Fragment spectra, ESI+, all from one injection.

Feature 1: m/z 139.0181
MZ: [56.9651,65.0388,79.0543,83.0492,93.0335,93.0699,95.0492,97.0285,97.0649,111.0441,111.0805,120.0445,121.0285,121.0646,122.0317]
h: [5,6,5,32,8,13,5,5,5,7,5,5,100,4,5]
Small ions: 65.0388 C5H5+. It comes off at 3.5 min.

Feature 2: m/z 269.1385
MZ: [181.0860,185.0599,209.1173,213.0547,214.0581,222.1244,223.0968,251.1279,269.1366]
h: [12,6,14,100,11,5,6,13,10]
Reads as calcium adduct ion (CaC8H25N2O5+). Estimated probability 0.53. It comes off at 3.5 min.

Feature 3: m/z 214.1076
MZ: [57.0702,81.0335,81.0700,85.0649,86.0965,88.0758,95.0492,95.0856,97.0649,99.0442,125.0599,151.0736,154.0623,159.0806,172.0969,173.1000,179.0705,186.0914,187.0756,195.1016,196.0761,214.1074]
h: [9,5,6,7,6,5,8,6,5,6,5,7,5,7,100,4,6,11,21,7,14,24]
ann: ["C4H9+ (loss of C6H7NO4)","C5H5O+ (loss of C5H11NO3)","C6H9+ (loss of C4H7NO4)","C5H9O+ (loss of C5H7NO3)",null,null,"C6H7O+ (loss of C4H9NO3)","C7H11+ (loss of C3H5NO4)","C6H9O+ (loss of C4H7NO3)","C5H7O2+ (loss of C5H9NO2)","C7H9O2+ (loss of C3H7NO2)",null,null,null,"C8H14NO3+ (loss of C2H2O)",null,"C10H11O3+ (loss of H2O + NH3)",null,null,null,null,"C10H16NO4+ (precursor)"]
Composition C10H16NO4+; not identified further. A better scan would help confirm this. Estimated probability 0.98. It comes off at 3.5 min.

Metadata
Organism or sample type: Alternaria
Acquired on: Q Exactive
Preparation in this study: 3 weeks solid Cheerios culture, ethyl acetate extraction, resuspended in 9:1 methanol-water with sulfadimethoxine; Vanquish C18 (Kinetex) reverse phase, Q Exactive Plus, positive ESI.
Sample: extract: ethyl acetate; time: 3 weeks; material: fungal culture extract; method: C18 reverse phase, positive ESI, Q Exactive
Data set: Chemical and Genetic Fungal Diversity
